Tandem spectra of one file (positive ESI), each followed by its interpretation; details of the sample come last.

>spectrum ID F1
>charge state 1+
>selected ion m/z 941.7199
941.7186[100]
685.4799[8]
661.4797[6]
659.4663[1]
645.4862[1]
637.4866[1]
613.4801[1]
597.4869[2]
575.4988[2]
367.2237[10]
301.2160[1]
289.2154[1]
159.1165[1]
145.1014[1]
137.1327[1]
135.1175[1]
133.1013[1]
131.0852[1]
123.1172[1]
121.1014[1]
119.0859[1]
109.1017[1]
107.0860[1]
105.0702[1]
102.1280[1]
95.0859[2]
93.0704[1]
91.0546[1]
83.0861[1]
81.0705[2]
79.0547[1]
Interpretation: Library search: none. Formula: undetermined. By mass alone: 159.1165 C12H15+, 145.1014 C11H13+, 137.1327 C10H17+, 135.1175 C10H15+, 133.1013 C10H13+, 131.0852 C10H11+, 123.1172 C9H15+, 121.1014 C9H13+, 119.0859 C9H11+, 109.1017 C8H13+, 107.0860 C8H11+, 105.0702 C8H9+, 102.1280 C6H16N+, 95.0859 C7H11+, 93.0704 C7H9+, 91.0546 C7H7+, 83.0861 C6H11+, 81.0705 C6H9+, 79.0547 C6H7+. RT 13.7 min. Energy setting: 25.

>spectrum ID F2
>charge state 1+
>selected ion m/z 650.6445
650.6462[5] <precursor>
632.6334[100] <C42H82NO2+ (loss of H2O)>
614.6218[6] <C42H80NO+ (loss of 2 H2O)>
366.3731[3]
302.3049[6] <C18H40NO2+>
284.2943[28] <C18H38NO+>
266.2836[13] <C18H36N+>
95.0860[3]
Interpretation: A weak lead: Cer 42:1;O2, C42H83NO3, [M+H]+. RT 13.7 min. Energy setting: 25.

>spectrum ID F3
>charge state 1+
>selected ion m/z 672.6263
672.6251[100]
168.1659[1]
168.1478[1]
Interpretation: The ion is C42H83NNaO3+. This ion alone may not settle the call. RT 13.7 min. Energy setting: 25.

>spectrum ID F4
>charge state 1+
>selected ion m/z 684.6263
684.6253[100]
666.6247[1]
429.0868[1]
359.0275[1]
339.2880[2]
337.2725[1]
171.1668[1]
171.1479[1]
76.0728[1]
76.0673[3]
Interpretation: Best ion formula, uncertain: C43H83NNaO3+. This ion alone may not settle the call. RT 13.7 min. Energy setting: 25.

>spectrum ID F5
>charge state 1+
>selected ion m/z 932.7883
881.7400[21]
615.4984[65] <C39H67O5+>
613.4831[65]
603.5342[70] <C39H71O4+>
601.5098[68] <C38H67NO4+•>
600.5050[51]
599.5002[28]
589.4825[47] <C37H65O5+>
575.5025[100] <C37H67O4+>
571.4718[34] <C37H63O4+>
339.2889[23] <C21H39O3+>
313.2731[21] <C19H37O3+>
293.2104[25] <C18H29O3+>
277.2157[69] <C18H29O2+>
261.2206[21] <C18H29O+>
161.1323[22] <C12H17+>
151.1117[22] <C10H15O+>
149.1321[31] <C11H17+>
147.1171[27] <C11H15+>
135.1167[41] <C10H15+>
133.1013[23] <C10H13+>
123.1173[33] <C9H15+>
121.1010[52] <C9H13+>
119.0856[25] <C9H11+>
109.1014[60] <C8H13+>
107.0859[29] <C8H11+>
105.0703[21] <C8H9+>
102.1281[39] <C6H16N+>
97.1017[26] <C7H13+>
95.0859[83] <C7H11+>
93.0703[45] <C7H9+>
91.0546[22] <C7H7+>
88.1125[71] <C5H14N+>
83.0859[41] <C6H11+>
81.0704[93] <C6H9+>
79.0547[36] <C6H7+>
Interpretation: Best ion formula, uncertain: C57H106NO8+. This ion alone may not settle the call. RT 13.8 min. Energy setting: 25.

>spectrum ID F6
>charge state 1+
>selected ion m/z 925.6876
925.7013[56] <precursor>
907.6837[7] <C55H96KO7+ (loss of H2O)>
837.5997[100] <C50H86KO7+ (loss of C5H12O)>
823.5819[2]
809.6061[2]
796.5939[7]
795.6013[4]
652.5383[3]
626.5169[3]
337.2730[11] <C21H37O3+>
313.2753[2]
301.2089[3]
109.1014[3]
95.0859[4] <C7H11+>
93.0705[3]
93.0639[4]
91.0545[3]
88.1125[3]
81.0704[5] <C6H9+>
Interpretation: Best ion formula, uncertain: C55H98KO8+. RT 13.8 min. Energy setting: 25.

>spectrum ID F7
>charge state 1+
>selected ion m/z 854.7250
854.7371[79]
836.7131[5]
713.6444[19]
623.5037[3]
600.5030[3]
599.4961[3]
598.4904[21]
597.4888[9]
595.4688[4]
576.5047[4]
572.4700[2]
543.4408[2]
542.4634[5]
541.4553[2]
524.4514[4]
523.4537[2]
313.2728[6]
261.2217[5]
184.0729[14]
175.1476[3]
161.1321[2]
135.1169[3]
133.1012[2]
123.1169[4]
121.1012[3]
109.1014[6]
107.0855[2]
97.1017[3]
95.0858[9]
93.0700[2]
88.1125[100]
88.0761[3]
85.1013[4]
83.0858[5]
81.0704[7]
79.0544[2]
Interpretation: Best ion formula, uncertain: C55H97O6+. The selected precursor is its M+1 isotope peak. RT 13.8 min. Energy setting: 25.

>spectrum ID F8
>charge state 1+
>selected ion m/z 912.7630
877.7296[12] <C57H97O6+ (loss of H2O + NH3)>
615.4974[79] <C39H67O5+>
613.4818[52] <C39H65O5+>
601.5183[100] <C39H69O4+>
599.5035[32] <C39H67O4+>
593.4563[33]
575.5016[17]
567.4385[12]
339.2896[11] <C21H39O3+>
337.2727[16]
309.2420[20] <C19H33O3+>
277.2157[14] <C18H29O2+>
201.1633[19] <C15H21+>
185.1325[11] <C14H17+>
173.1323[13] <C13H17+>
161.1322[19] <C12H17+>
159.1164[15] <C12H15+>
149.1323[14] <C11H17+>
147.1167[18] <C11H15+>
145.1010[19] <C11H13+>
135.1166[27] <C10H15+>
133.1010[23] <C10H13+>
131.0854[20] <C10H11+>
123.1168[14] <C9H15+>
121.1012[35] <C9H13+>
119.0856[24] <C9H11+>
117.0699[14] <C9H9+>
109.1013[27] <C8H13+>
107.0856[22] <C8H11+>
105.0700[18] <C8H9+>
95.0859[49] <C7H11+>
93.0703[30] <C7H9+>
91.0547[22] <C7H7+>
83.0860[14] <C6H11+>
81.0703[52] <C6H9+>
79.0547[19] <C6H7+>
Interpretation: Best ion formula, uncertain: C57H102NO7+. RT 13.8 min. Energy setting: 25.

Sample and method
Instrument: Thermo Q Exactive Plus Orbitrap
Run type: pooled QC
Method: positive mode, reversed phase C18
Run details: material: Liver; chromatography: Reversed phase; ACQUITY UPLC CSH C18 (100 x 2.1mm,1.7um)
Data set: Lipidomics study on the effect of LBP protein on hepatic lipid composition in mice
